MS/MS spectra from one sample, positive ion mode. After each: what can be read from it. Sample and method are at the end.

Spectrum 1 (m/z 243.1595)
69.070 = 58 (C5H9+)
81.070 = 124 (C6H9+)
83.086 = 75 (C6H11+)
91.054 = 34 (C7H7+)
93.070 = 45 (C7H9+)
95.086 = 205 (C7H11+)
97.065 = 60 (C6H9O+)
97.102 = 36 (C7H13+)
105.070 = 69 (C8H9+)
107.086 = 42 (C8H11+)
109.065 = 33 (C7H9O+)
111.081 = 35 (C7H11O+)
115.075 = 67 (C6H11O2+)
119.086 = 115 (C9H11+)
121.101 = 54 (C9H13+)
123.080 = 125 (C8H11O+)
133.101 = 82 (C10H13+)
135.117 = 57 (C10H15+)
137.132 = 114 (C10H17+)
147.117 = 52 (C11H15+ (C2H8O4 lost))
161.132 = 498 (C12H17+ (CH6O4 lost))
171.117 = 95 (C13H15+ (H8O4 lost))
178.960 = 34
179.143 = 373 (C12H19O+ (CH2O2 + H2O lost))
189.127 = 208 (C13H17O+ (3 H2O lost))
207.138 = 120 (C13H19O2+ (2 H2O lost))
225.148 = 48 (C13H21O3+ (H2O lost))
243.159 = 999 (C13H23O4+ (precursor))
-> Tentatively the lipid FA 13:2;O2 (C13H22O4, [M+H]+). Confidence 0.51. RT 5.5 min.

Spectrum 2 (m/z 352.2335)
55.054 = 156 (C4H7+)
57.034 = 149 (C3H5O+)
71.049 = 188 (C4H7O+)
73.065 = 149 (C4H9O+)
74.096 = 762
83.049 = 124 (C5H7O+)
85.065 = 170 (C5H9O+)
87.044 = 227 (C4H7O2+)
93.070 = 132 (C7H9+)
97.065 = 661 (C6H9O+)
99.044 = 999 (C5H7O2+)
101.060 = 363 (C5H9O2+)
109.065 = 166 (C7H9O+)
111.044 = 135 (C6H7O2+)
111.081 = 185 (C7H11O+)
113.060 = 324 (C6H9O2+)
123.081 = 285 (C8H11O+)
130.159 = 299
137.059 = 506 (C8H9O2+)
137.096 = 147 (C9H13O+)
271.169 = 167
289.144 = 205
289.180 = 135
299.164 = 203
317.139 = 340
317.175 = 301
335.149 = 378
335.186 = 309
-> Best ion formula, uncertain: C16H34NO7+. Confidence 0.56. RT 5.1 min.

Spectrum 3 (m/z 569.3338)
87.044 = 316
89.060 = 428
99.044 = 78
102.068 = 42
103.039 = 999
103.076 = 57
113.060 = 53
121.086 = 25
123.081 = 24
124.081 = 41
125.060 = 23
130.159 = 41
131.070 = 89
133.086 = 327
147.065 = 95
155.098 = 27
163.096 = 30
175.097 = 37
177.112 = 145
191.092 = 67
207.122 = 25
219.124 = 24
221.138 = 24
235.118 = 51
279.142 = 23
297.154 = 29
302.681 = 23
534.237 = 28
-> Ranked ion formulas (unconfirmed): C30H49O10+ 0.71. Assuming C30H49O10+: fragments: 235.118 C10H19O6+, 191.092 C8H15O5+, 177.112 C8H17O4+, 147.065 C6H11O4+, 133.086 C6H13O3+, 131.070 C6H11O3+, 113.060 C6H9O2+, 103.076 C5H11O2+, 103.039 C4H7O3+, 99.044 C5H7O2+, 89.060 C4H9O2+, 87.044 C4H7O2+. RT 4.3 min.

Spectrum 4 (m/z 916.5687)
84.886 = 40
87.044 = 253 (C4H7O2+)
89.060 = 999 (C4H9O2+)
133.086 = 593 (C6H13O3+)
177.112 = 165 (C8H17O4+)
257.156 = 42
437.376 = 40
738.284 = 48
-> [M+NH4]+ of C40H82O21, probably OCCOCCOCCOCCOCCOCCOCCOCCOCCOCCOCCOCCOCCOCCOCCOCCOCCOCCOCCOCCO. Class: Organooxygen compounds. Confidence 0.76. RT 4.0 min.
Possible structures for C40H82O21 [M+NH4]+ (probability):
- 76% OCCOCCOCCOCCOCCOCCOCCOCCOCCOCCOCCOCCOCCOCCOCCOCCOCCOCCOCCOCCO
- 24% not listed

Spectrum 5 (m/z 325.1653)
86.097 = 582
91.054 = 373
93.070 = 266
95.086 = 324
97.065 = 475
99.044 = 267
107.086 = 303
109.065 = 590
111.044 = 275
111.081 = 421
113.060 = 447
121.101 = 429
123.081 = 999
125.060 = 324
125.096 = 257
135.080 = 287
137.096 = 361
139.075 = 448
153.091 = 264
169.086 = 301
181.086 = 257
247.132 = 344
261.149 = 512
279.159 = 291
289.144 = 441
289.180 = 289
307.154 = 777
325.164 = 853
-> Mass differences fit H2O to 307.154, 2 H2O to 289.144, CH2O2 to 279.159, CH2O2 + H2O to 261.149. Low-mass fragments fit 121.101 C9H13+, 113.060 C6H9O2+, 111.081 C7H11O+, 111.044 C6H7O2+, 109.065 C7H9O+, 107.086 C8H11+, 99.044 C5H7O2+, 97.065 C6H9O+, 95.086 C7H11+, 93.070 C7H9+, 91.054 C7H7+, 86.097 C5H12N+. Possible markers: 91.054 (benzyl or tropylium), 86.097 (leucine or isoleucine immonium). RT 4.6 min.

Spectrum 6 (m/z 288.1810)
57.034 = 186 (C3H5O+)
69.070 = 134 (C5H9+)
83.086 = 167 (C6H11+)
85.029 = 118 (C4H5O2+)
95.086 = 293 (C7H11+)
97.065 = 386 (C6H9O+)
99.044 = 175 (C5H7O2+)
101.060 = 117 (C5H9O2+)
107.086 = 145 (C8H11+)
109.065 = 144 (C7H9O+)
109.101 = 793 (C8H13+)
111.081 = 145 (C7H11O+)
115.075 = 412 (C6H11O2+)
119.086 = 228 (C9H11+)
125.133 = 119 (C9H17+)
143.071 = 162 (C7H11O3+)
149.132 = 999 (C11H17+)
165.164 = 235 (C12H21+)
169.086 = 140 (C9H13O3+)
179.106 = 956 (C11H15O2+)
189.163 = 450
193.159 = 125 (C13H21O+ (CH5NO4 lost))
207.174 = 229
217.159 = 386
225.185 = 318
235.170 = 544
253.180 = 829
271.190 = 428
-> Best ion formula, uncertain: C14H26NO5+. Confidence 0.76. RT 5.7 min.

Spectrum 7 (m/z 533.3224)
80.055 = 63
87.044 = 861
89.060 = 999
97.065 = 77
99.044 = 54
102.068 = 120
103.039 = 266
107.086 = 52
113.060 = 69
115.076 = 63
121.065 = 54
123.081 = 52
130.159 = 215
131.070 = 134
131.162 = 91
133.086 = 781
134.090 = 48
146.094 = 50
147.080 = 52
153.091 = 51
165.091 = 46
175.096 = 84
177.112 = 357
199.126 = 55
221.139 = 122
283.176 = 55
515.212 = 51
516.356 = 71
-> Low-mass fragments fit 130.159 C8H20N+, 123.081 C8H11O+, 121.065 C8H9O+, 115.076 C6H11O2+, 107.086 C8H11+, 103.039 C4H7O3+, 99.044 C5H7O2+, 97.065 C6H9O+, 89.060 C4H9O2+, 87.044 C4H7O2+. Possible markers: 89.060 (polyethylene glycol unit). Ranked ion formulas (unconfirmed): C29H45N2O7+ 0.39. RT 4.1 min.

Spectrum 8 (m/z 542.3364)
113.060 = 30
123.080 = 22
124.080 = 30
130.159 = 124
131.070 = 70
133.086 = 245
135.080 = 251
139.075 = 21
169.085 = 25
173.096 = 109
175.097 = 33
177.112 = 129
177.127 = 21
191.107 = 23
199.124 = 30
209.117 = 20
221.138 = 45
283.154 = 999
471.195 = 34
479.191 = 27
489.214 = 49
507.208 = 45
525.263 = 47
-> Ranked ion formulas (unconfirmed): C25H52NO9S+ 0.81. Assuming C25H52NO9S+: peaks explained: 283.154 C15H23O5+, 221.138 C10H21O5+, 177.112 C8H17O4+, 173.096 C12H13O+, 135.080 C9H11O+, 133.086 C6H13O3+, 131.070 C6H11O3+. RT 4.5 min.

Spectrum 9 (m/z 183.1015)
67.054 = 21
72.081 = 20
72.937 = 49
90.948 = 38
95.086 = 303 (C7H11+ (C3H4O3 lost))
109.101 = 31
113.964 = 273
118.967 = 80
119.086 = 77 (C9H11+ (CH2O2 + H2O lost))
121.101 = 40 (C9H13+ (CH2O3 lost))
123.080 = 999 (C8H11O+ (C2H4O2 lost))
125.060 = 31
131.974 = 124
137.096 = 169 (C9H13O+ (CH2O2 lost))
141.959 = 75
141.983 = 46
147.080 = 22
159.969 = 107
165.091 = 77 (C10H13O2+ (H2O lost))
183.101 = 129 (C10H15O3+ (precursor))
-> Likely formula C10H14O3 ([M+H]+, ion C10H15O3+). Confidence 0.79. RT 5.1 min.

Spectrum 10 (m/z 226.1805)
67.054 = 58 (C5H7+)
69.070 = 77 (C5H9+)
81.070 = 169 (C6H9+)
83.086 = 181 (C6H11+)
84.960 = 66
93.070 = 76 (C7H9+)
95.086 = 143 (C7H11+)
97.101 = 125 (C7H13+)
107.086 = 118 (C8H11+)
114.956 = 145
115.964 = 84
116.972 = 98
117.980 = 373
121.101 = 112 (C9H13+)
132.967 = 77
139.988 = 58
140.996 = 81
143.959 = 91
161.969 = 447
162.007 = 63
163.148 = 220 (C12H19+ (CH5NO2 lost))
173.133 = 66 (C13H17+ (2 H2O + NH3 lost))
180.174 = 496 (C12H22N+ (CH2O2 lost))
181.158 = 98 (C12H21O+ (CH3NO lost))
184.985 = 86
198.185 = 98 (C12H24NO+ (CO lost))
208.169 = 57 (C13H22NO+ (H2O lost))
226.180 = 999 (C13H24NO2+ (precursor))
-> Best ion formula, uncertain: C13H24NO2+. Confidence 0.81. RT 5.2 min.
Possible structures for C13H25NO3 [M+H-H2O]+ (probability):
- 11% 13-amino-13-oxotridecanoic acid, NC(=O)CCCCCCCCCCCC(=O)O (in silico)
- 89% not listed

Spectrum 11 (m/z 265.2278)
58.065 = 51 (C3H8N+)
69.034 = 93 (C4H5O+)
72.081 = 121 (C4H10N+)
74.096 = 999 (C4H12N+)
81.034 = 43 (C5H5O+)
83.049 = 51 (C5H7O+)
95.086 = 36
99.044 = 47
109.065 = 37
109.101 = 55 (C8H13+)
111.045 = 72
119.049 = 150 (C8H7O+)
121.101 = 52 (C9H13+)
123.080 = 58 (C8H11O+)
129.055 = 106
137.060 = 185
137.096 = 49 (C9H13O+)
151.076 = 84
152.071 = 118
153.074 = 113
164.061 = 40
182.902 = 458
192.138 = 58 (C12H18NO+ (C4H11N lost))
219.138 = 51
224.118 = 76
247.133 = 70
247.170 = 67
265.228 = 49 (C16H29N2O+ (precursor))
-> Best ion formula, uncertain: C16H29N2O+. Confidence 0.75. RT 5.9 min.

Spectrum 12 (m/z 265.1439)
107.086 = 135 (C8H11+)
109.065 = 278 (C7H9O+)
111.044 = 161 (C6H7O2+)
113.060 = 206 (C6H9O2+)
119.086 = 157 (C9H11+)
121.101 = 163 (C9H13+)
123.081 = 173 (C8H11O+)
133.101 = 123 (C10H13+)
137.059 = 127 (C8H9O2+)
137.096 = 190 (C9H13O+)
145.101 = 133 (C11H13+)
149.096 = 159 (C10H13O+)
159.117 = 290 (C12H15+)
161.096 = 134 (C11H13O+)
163.112 = 138 (C11H15O+)
173.133 = 187 (C13H17+ (C2H4O4 lost))
177.127 = 344 (C12H17O+ (C3H4O3 lost))
182.902 = 707
187.112 = 228 (C13H15O+ (C2H6O3 lost))
191.106 = 141 (C12H15O2+ (C3H6O2 lost))
201.127 = 290 (C14H17O+ (CH2O2 + H2O lost))
205.122 = 374 (C13H17O2+ (C2H4O2 lost))
219.138 = 594 (C14H19O2+ (CH2O2 lost))
223.133 = 152 (C13H19O3+ (C2H2O lost))
229.123 = 212 (C15H17O2+ (2 H2O lost))
247.133 = 630 (C15H19O3+ (H2O lost))
247.170 = 148
265.144 = 999 (C15H21O4+ (precursor))
-> Composition C15H21O4+; not identified further. Confidence 1.00. RT 4.8 min.

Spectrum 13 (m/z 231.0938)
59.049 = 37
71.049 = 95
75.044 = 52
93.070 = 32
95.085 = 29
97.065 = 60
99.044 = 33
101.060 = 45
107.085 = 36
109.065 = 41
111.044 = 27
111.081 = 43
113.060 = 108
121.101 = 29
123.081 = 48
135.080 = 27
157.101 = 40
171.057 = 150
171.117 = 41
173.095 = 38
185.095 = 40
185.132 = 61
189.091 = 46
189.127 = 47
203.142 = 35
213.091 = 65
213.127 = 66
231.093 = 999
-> Best ion formula, uncertain: C14H16OP+. RT 5.0 min.

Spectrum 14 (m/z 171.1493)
55.054 = 30 (C4H7+)
72.044 = 340 (C3H6NO+ (C6H13N lost))
83.086 = 95 (C6H11+ (C3H8N2O lost))
89.071 = 622 (C3H9N2O+ (C6H10 lost))
111.081 = 13
130.159 = 57
171.149 = 999 (C9H19N2O+ (precursor))
-> Tentatively 3-Cyclohexyl-1,1-dimethylurea, CN(C)C(=O)NC1CCCCC1 (C9H18N2O, [M+H]+). Confidence 0.53. RT 4.5 min.
Possible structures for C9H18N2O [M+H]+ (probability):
- 53% 3-Cyclohexyl-1,1-dimethylurea, CN(C)C(=O)NC1CCCCC1
- 47% not listed

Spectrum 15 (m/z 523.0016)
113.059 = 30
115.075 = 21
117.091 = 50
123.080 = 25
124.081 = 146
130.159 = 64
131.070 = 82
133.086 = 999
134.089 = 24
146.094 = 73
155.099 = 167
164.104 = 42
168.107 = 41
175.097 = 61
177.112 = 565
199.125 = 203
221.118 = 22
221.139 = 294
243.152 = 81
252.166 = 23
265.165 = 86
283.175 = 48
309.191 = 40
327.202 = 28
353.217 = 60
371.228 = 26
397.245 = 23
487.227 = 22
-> Low-mass fragments fit 131.070 C6H11O3+, 130.159 C8H20N+. RT 4.4 min.

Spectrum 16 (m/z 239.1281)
89.060 = 207 (C4H9O2+)
93.070 = 155 (C7H9+)
97.065 = 201 (C6H9O+)
101.060 = 405 (C5H9O2+)
107.086 = 248 (C8H11+)
109.065 = 418 (C7H9O+)
111.044 = 951 (C6H7O2+)
111.081 = 521 (C7H11O+)
113.060 = 677 (C6H9O2+)
119.086 = 272 (C9H11+)
121.065 = 136 (C8H9O+)
121.101 = 161 (C9H13+)
123.080 = 379 (C8H11O+)
133.101 = 353 (C10H13+)
135.080 = 210 (C9H11O+)
137.096 = 246 (C9H13O+)
147.117 = 300 (C11H15+ (C2H4O4 lost))
151.112 = 517 (C10H15O+ (C3H4O3 lost))
161.096 = 403 (C11H13O+ (C2H6O3 lost))
165.091 = 141 (C10H13O2+ (C3H6O2 lost))
169.086 = 156 (C9H13O3+ (C4H6O lost))
175.112 = 816 (C12H15O+ (CH2O2 + H2O lost))
179.107 = 669 (C11H15O2+ (C2H4O2 lost))
181.086 = 251 (C10H13O3+ (C3H6O lost))
193.122 = 800 (C12H17O2+ (CH2O2 lost))
203.106 = 418 (C13H15O2+ (2 H2O lost))
221.117 = 999 (C13H17O3+ (H2O lost))
239.128 = 912 (C13H19O4+ (precursor))
-> Likely formula C13H18O4 ([M+H]+, ion C13H19O4+). Confidence 0.83. RT 4.2 min.

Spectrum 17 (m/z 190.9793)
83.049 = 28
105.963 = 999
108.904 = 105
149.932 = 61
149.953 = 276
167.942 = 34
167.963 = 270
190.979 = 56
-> Reads as inorganic or metal-containing ion. Confidence 0.80. RT 6.7 min.

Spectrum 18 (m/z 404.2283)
74.096 = 999
93.070 = 109 (C7H9+)
95.086 = 157 (C7H11+)
97.065 = 809 (C6H9O+)
99.044 = 234 (C5H7O2+)
99.081 = 135 (C6H11O+)
101.060 = 253 (C5H9O2+)
105.070 = 248 (C8H9+)
106.074 = 118
109.065 = 338 (C7H9O+)
111.044 = 185 (C6H7O2+)
111.081 = 207 (C7H11O+)
113.060 = 310 (C6H9O2+)
115.076 = 664 (C6H11O2+)
121.065 = 188 (C8H9O+)
121.101 = 108 (C9H13+)
123.081 = 312 (C8H11O+)
125.060 = 293 (C7H9O2+)
127.075 = 178 (C7H11O2+)
137.096 = 118 (C9H13O+)
139.075 = 114 (C8H11O2+)
143.070 = 155 (C7H11O3+)
145.049 = 109 (C6H9O4+)
153.091 = 126 (C9H13O2+)
169.086 = 376 (C9H13O3+)
369.195 = 148
387.204 = 221
404.229 = 135 (C19H34NO8+ (precursor))
-> Best ion formula, uncertain: C19H34NO8+. Confidence 0.76. RT 4.8 min.

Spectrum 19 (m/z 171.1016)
55.054 = 136 (C4H7+)
69.070 = 216 (C5H9+)
72.044 = 29
74.096 = 25
83.086 = 301 (C6H11+ (C3H4O3 lost))
89.071 = 51
93.070 = 266 (C7H9+ (C2H6O3 lost))
107.086 = 255 (C8H11+ (CH2O2 + H2O lost))
111.081 = 999 (C7H11O+ (C2H4O2 lost))
125.096 = 908 (C8H13O+ (CH2O2 lost))
130.159 = 358
153.091 = 266 (C9H13O2+ (H2O lost))
171.101 = 27 (C9H15O3+ (precursor))
-> Likely formula C9H14O3 ([M+H]+, ion C9H15O3+). Confidence 0.80. RT 3.9 min.

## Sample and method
Source given for the study: Cyanobacteria
MS platform: Q Exactive
Preparation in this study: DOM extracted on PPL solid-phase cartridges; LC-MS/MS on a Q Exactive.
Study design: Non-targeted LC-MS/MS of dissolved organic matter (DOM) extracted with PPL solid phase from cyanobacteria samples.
Extract: PPL solid phase extraction
Material: dissolved organic matter PPL extract
Data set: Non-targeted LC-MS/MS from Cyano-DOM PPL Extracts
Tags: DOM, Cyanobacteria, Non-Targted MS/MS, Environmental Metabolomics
